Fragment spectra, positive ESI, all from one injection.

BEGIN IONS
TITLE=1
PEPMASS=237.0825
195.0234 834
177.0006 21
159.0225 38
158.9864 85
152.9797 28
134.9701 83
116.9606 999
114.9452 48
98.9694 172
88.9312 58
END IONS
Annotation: Probably not a sample metabolite as such: calcium adduct ion, CaC8H21O3S+. This scan alone may not settle the call. Estimated probability 0.91. tR 0.1 min.

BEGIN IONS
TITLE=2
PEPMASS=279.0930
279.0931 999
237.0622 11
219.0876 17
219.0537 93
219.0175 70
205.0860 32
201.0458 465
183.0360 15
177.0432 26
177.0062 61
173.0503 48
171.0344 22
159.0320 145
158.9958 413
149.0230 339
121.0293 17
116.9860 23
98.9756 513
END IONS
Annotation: Composition C18H16OP+; not identified further. tR 0.2 min.

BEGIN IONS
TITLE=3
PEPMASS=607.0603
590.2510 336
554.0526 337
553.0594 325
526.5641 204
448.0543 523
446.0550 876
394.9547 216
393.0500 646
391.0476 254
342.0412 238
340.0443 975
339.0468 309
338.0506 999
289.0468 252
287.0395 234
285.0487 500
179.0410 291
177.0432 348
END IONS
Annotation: Reads as inorganic or metal-containing ion. This scan alone may not settle the call. Estimated probability 0.78. tR 0.4 min.

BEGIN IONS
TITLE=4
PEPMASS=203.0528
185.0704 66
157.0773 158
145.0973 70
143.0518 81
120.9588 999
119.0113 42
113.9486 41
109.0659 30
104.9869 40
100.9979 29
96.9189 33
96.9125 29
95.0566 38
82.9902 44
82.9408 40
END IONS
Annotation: Best ion formula, uncertain: C7H8N4NaO2+. This ion alone may not settle the call. tR 0.4 min.

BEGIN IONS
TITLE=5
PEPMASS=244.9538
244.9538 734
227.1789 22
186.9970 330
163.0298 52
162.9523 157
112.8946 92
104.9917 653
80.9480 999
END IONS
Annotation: Probably not a sample metabolite as such: salt cluster ion, C4H6O4ClNa4+. Estimated probability 0.95. tR 0.4 min.

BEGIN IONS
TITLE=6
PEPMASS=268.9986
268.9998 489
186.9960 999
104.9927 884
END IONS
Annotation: Probably not a sample metabolite as such: salt cluster ion, C6H9O6Na4+. Estimated probability 0.97. tR 0.4 min.

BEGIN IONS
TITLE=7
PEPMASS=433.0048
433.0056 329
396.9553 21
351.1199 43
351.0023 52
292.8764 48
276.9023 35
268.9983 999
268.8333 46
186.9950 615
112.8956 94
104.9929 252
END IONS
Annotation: Probably not a sample metabolite as such: salt cluster ion, C10H15O10Na6+. Estimated probability 0.83. tR 0.4 min.

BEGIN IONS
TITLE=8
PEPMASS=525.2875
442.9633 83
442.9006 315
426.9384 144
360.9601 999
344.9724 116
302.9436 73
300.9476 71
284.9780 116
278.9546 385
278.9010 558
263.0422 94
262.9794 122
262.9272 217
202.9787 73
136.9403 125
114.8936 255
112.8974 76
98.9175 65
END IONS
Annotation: Best ion formula, uncertain: C22H46NaO12+. This ion alone may not settle the call. tR 0.4 min.

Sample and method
Organism: Homo sapiens
Method: positive mode QTOF
Clinical group: bipolar disorder (type I)
Material: fasted plasma
Title: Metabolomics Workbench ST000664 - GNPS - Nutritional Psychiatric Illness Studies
